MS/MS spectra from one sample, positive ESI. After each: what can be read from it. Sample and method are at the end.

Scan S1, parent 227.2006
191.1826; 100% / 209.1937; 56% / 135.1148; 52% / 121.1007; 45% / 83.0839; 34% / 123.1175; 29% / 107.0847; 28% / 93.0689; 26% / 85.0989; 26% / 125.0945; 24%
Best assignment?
Likely formula C14H26O2 ([M+H]+, ion C14H27O2+). Eluted at 4.7 min.

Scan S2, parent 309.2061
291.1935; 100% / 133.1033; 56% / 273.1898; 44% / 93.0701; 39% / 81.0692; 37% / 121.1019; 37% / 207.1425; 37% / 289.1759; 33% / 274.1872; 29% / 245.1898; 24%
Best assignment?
Ion formula C18H29O4+; adduct and structure open. Eluted at 4.0 min.

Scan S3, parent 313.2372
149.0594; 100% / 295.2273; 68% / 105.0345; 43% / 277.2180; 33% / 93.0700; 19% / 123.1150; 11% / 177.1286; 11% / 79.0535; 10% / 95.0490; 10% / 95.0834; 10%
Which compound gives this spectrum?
Likely formula C18H32O4 ([M+H]+, ion C18H33O4+). Eluted at 4.5 min.

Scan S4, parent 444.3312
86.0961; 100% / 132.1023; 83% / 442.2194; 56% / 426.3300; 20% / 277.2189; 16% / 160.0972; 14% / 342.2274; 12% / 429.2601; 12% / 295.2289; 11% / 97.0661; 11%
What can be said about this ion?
Best ion formula, uncertain: C24H46NO6+. Estimated probability 0.56. Eluted at 3.4 min.
Annotated peaks: m/z 86.0961 C5H12N+; m/z 132.1023 C6H14NO2+; m/z 160.0972 C7H14NO3+; m/z 295.2289 C21H29N+•; m/z 342.2274 C18H32NO5+

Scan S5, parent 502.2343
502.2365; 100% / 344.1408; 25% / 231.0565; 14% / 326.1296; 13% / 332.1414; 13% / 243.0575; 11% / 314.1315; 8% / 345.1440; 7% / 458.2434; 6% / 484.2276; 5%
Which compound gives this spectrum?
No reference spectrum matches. Tentative formulas, best first: C24H37N3NaO5S+, score 0.15; C19H41N3O8PS+, score 0.09. Precursor loses CO2 to 458.2434. Eluted at 3.5 min.

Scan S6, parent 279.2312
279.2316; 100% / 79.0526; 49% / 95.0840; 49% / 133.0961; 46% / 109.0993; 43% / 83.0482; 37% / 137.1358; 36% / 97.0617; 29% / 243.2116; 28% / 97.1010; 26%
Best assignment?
Best ion formula, uncertain: C18H31O2+. Much of the strong signal is not assigned to this ion. Eluted at 4.1 min.

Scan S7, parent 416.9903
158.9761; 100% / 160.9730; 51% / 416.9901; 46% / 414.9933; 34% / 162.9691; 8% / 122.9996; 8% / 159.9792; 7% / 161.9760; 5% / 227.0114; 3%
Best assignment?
Reads as inorganic or metal-containing ion. Estimated probability 0.80. Eluted at 4.2 min.

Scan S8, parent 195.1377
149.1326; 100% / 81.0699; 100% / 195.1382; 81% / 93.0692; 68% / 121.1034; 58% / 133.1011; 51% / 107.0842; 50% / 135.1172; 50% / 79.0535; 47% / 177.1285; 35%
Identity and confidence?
Ion formula C12H19O2+; adduct and structure open. Eluted at 4.6 min.

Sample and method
Organism or sample type: Homo sapiens
Instrument: maXis
Run details: recent antibiotic use: <6 months; material: stool; extract: ethanol extraction
Title: CMI - UVA Fecal Metabolomics 10.11.2018
Repository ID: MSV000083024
